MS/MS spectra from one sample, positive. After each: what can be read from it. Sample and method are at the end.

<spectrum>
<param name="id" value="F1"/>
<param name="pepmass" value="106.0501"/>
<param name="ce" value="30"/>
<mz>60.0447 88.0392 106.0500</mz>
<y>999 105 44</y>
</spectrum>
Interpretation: [M+H]+ of C3H7NO3: SERINE, NC(CO)C(=O)O. Class: Carboxylic acids and derivatives. Eluted at 9.3 min.
Assigned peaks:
60.0447 C2H6NO+
88.0392 C3H6NO2+
106.0500 C3H8NO3+ precursor
Ranked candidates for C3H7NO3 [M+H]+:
92% SERINE, NC(CO)C(=O)O
8% something else

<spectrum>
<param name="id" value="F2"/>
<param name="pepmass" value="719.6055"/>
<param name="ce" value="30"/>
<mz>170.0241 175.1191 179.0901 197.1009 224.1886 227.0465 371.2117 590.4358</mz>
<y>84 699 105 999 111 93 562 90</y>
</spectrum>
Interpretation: Candidate ion formulas, none certain: C42H79N4O5+, score 0.10. Eluted at 9.4 min.

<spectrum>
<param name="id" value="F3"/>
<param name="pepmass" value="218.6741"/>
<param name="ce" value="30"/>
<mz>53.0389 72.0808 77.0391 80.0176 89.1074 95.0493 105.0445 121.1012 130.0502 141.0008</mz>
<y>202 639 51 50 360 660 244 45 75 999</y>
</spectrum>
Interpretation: Unassigned. Eluted at 9.4 min.

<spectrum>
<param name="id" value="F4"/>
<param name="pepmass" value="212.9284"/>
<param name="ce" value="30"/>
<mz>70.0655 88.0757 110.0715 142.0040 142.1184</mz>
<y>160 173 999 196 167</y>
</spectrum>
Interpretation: Not annotated. Eluted at 9.5 min.

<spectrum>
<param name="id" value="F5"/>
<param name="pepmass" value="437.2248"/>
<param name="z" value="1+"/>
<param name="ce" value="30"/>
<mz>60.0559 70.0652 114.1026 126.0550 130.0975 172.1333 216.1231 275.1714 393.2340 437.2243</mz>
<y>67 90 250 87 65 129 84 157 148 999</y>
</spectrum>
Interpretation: Best ion formula, uncertain: C17H33N4O9+. Eluted at 9.6 min.
Assigned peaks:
70.0652 C4H8N+
114.1026 C5H12N3+
126.0550 C6H8NO2+
130.0975 C5H12N3O+
172.1333 C9H18NO2+
216.1231 C10H18NO4+
275.1714 C11H23N4O4+
393.2340 C16H33N4O7+
437.2243 C17H33N4O9+ precursor

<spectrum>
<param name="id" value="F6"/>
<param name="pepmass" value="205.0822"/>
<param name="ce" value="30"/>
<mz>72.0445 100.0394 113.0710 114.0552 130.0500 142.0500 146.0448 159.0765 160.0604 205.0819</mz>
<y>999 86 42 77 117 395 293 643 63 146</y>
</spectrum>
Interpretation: Likely formula C7H12N2O5 ([M+H]+, ion C7H13N2O5+). Class: Carboxylic acids and derivatives. This scan alone may not settle the call. Eluted at 10.0 min.
Assigned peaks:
72.0445 C3H6NO+
100.0394 C4H6NO2+
113.0710 C5H9N2O+
114.0552 C5H8NO2+
130.0500 C5H8NO3+
142.0500 C6H8NO3+
146.0448 C5H8NO4+
159.0765 C6H11N2O3+
160.0604 C6H10NO4+
205.0819 C7H13N2O5+ precursor

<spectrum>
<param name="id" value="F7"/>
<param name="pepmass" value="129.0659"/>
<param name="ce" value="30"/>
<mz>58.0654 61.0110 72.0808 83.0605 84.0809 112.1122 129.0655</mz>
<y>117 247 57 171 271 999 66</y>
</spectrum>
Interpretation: Likely formula C5H8N2O2 ([M+H]+, ion C5H9N2O2+). Some main peaks are unassigned, so the spectrum may be mixed. The spectrum may be mixed. Eluted at 11.1 min.

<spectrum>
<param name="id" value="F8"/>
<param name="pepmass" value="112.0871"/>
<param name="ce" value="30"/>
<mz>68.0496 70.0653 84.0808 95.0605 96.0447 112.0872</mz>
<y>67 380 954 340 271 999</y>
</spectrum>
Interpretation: The ion is C5H10N3+. The spectrum may be mixed. Eluted at 11.3 min.

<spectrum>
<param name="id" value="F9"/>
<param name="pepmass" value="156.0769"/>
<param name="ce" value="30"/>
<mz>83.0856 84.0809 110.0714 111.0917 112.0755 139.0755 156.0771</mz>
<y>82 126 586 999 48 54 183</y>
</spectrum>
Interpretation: Likely histidine, NC(Cc1c[nH]cn1)C(=O)O (C6H9N3O2, [M+H]+). The spectrum may be mixed. Eluted at 13.1 min.

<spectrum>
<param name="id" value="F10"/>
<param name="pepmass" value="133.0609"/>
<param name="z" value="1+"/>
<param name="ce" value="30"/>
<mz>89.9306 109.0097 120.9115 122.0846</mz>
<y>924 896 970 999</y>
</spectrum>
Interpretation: Best ion formula, uncertain: C4H9N2O3+. Some main peaks are unassigned, so the spectrum may be mixed. Eluted at 13.2 min.

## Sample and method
Source: Arabidopsis thaliana
Acquired on: Thermo Q Exactive HF hybrid Orbitrap
Material: plant tissue
Method: HILIC amide, positive mode
Dataset: Arabidopsis Nit1 knockout metabolomics
